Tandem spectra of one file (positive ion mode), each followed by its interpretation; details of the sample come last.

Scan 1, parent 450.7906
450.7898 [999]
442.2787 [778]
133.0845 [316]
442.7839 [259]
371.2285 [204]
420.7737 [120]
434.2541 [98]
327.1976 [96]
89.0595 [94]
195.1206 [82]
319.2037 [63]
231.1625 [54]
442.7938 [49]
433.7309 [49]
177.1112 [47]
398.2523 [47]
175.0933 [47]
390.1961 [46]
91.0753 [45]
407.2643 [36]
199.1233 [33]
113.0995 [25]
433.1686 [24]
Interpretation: Low-mass fragments fit 91.0753 C4H11O2+, 89.0595 C4H9O2+. Observed at 320 s.

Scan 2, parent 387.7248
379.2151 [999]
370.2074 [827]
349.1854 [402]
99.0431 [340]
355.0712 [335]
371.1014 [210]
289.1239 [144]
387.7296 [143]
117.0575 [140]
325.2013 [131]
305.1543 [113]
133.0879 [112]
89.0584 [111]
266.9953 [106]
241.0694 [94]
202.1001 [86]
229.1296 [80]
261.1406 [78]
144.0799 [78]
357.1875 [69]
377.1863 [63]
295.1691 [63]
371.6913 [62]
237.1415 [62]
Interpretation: Low-mass fragments fit 144.0799 C10H10N+, 89.0584 C4H9O2+. Observed at 319 s.

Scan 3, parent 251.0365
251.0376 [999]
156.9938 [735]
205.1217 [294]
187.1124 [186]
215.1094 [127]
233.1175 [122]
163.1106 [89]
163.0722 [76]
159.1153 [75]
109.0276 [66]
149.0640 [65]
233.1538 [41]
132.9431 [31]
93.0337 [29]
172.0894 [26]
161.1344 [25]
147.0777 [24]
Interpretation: [M+H]+ of C12H10O4S; best candidate, uncertain: Bisphenol S, O=S(=O)(c1ccc(O)cc1)c1ccc(O)cc1. Observed at 319 s.

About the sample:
Source: Escherichia coli
MS platform: TripleTOF 6600
This injection: time: 5 h (logarithmic phase); strain: W3110
Study: Multi-omics of E coli W3110 microbeMASST submission
